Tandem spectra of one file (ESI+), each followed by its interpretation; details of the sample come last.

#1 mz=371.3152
71.0862; 0.17 "C5H11+"
83.0498; 0.07 "C5H7O+"
91.0578; 0.18
101.0601; 0.50 "C5H9O2+"
111.0444; 0.35 "C6H7O2+"
123.0421; 0.07
129.0548; 0.52 "C6H9O3+"
147.0653; 1.00 "C6H11O4+"
209.0781; 0.09
355.0692; 0.07
Assignment: [M+H]+ of C22H42O4; best candidate, uncertain: Di(2-ethylhexyl) adipate, CCCCC(CC)COC(=O)CCCCC(=O)OCC(CC)CCCC. Class: Fatty Acyls. Confidence 0.64. Elutes at 14.8 min.
Structure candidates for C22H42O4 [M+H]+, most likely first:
Di(2-ethylhexyl) adipate, CCCCC(CC)COC(=O)CCCCC(=O)OCC(CC)CCCC 0.64
Dioctyl adipate, CCCCCCCCOC(=O)CCCCC(=O)OCCCCCCCC 0.08
something else 0.28

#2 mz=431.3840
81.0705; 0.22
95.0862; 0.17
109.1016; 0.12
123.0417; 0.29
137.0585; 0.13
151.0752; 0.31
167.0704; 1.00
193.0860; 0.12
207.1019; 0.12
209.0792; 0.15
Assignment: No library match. No confident formula. Low-mass fragments fit 109.1016 C8H13+, 95.0862 C7H11+, 81.0705 C6H9+. Elutes at 15.0 min.

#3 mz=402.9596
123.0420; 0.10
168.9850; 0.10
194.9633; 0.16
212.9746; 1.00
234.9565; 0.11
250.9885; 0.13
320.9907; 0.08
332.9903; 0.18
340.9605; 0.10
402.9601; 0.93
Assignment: Reads as inorganic or metal-containing ion. Confidence 0.80. Elutes at 14.7 min.

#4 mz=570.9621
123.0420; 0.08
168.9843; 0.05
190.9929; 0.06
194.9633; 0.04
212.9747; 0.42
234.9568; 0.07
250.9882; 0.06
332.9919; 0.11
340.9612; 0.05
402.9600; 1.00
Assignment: Reads as inorganic or metal-containing ion. Confidence 0.80. Elutes at 14.9 min.

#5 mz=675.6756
71.0863; 0.09 "C5H11+"
81.0706; 0.14 "C6H9+"
83.0861; 0.21 "C6H11+"
95.0859; 0.15 "C7H11+"
97.1016; 0.21 "C7H13+"
109.1019; 0.11 "C8H13+"
111.1173; 0.09 "C8H15+"
303.3051; 0.17 "C22H39+"
321.3158; 0.18 "C22H41O+"
338.3416; 1.00
Assignment: Ion formula C44H87N2O2+; adduct and structure open. Class: Fatty Acyls. Confidence 0.99. Elutes at 14.9 min.

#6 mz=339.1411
71.0862; 0.45 "C5H11+"
81.0705; 0.58 "C6H9+"
83.0862; 0.73 "C6H11+"
95.0859; 0.71 "C7H11+"
97.1017; 0.73 "C7H13+"
109.1016; 0.48 "C8H13+"
209.0787; 0.49 "C9H14NaO4+"
304.3086; 0.54
322.3184; 0.74
339.1413; 1.00 "C15H24NaO7+ precursor"
Assignment: Ion C15H24NaO7+, likely [M+Na]+ of C15H24O7; structure open. Confidence 0.86. Elutes at 14.8 min.

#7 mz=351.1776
109.1014; 0.07 "C8H13+"
123.0420; 0.18 "C5H8NaO2+"
123.0810; 0.11 "C8H11O+"
180.0400; 0.38
187.9757; 0.08
237.1106; 0.08 "C11H18NaO4+"
291.1579; 0.06 "C15H24NaO4+"
293.1362; 0.36 "C14H22NaO5+"
307.0842; 0.14
351.1776; 1.00 "C17H28NaO6+ precursor"
Assignment: Best ion formula, uncertain: C17H28NaO6+. Confidence 0.80. Elutes at 14.9 min.

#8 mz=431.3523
71.0863; 0.11 "C5H11+"
85.1017; 0.10 "C6H13+"
137.0596; 0.13 "C8H9O2+"
151.0753; 0.31 "C9H11O2+"
165.0549; 0.11 "C9H9O3+"
165.0912; 0.11 "C10H13O2+"
167.0704; 1.00 "C9H11O3+"
193.0861; 0.10 "C11H13O3+"
207.1016; 0.15 "C12H15O3+"
431.3524; 0.42 "C28H47O3+ precursor"
Assignment: Ion C28H47O3+, likely [M+H]+ of C28H46O3; structure open. Confidence 0.75. Elutes at 14.9 min.
Structure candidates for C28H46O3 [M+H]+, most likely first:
CC(=CCC1=C(O)C(C)=C(C)C(=O)C1=O)CCCC(C)CCCC(C)CCCC(C)C 0.25
CC1=C(C)C2=C(CCC(C)(CCCC(C)CCCC(C)CCCC(C)C)O2)C(=O)C1=O 0.19
2-hexadecyl-2,7,8-trimethyl-3,4-dihydrochromene-5,6-dione, CCCCCCCCCCCCCCCCC1(C)CCC2=C(O1)C(C)=C(C)C(=O)C2=O 0.03
something else 0.53

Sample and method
Species named by the depositors: Streptomyces
Mass spectrometer: Q Exactive
Dataset: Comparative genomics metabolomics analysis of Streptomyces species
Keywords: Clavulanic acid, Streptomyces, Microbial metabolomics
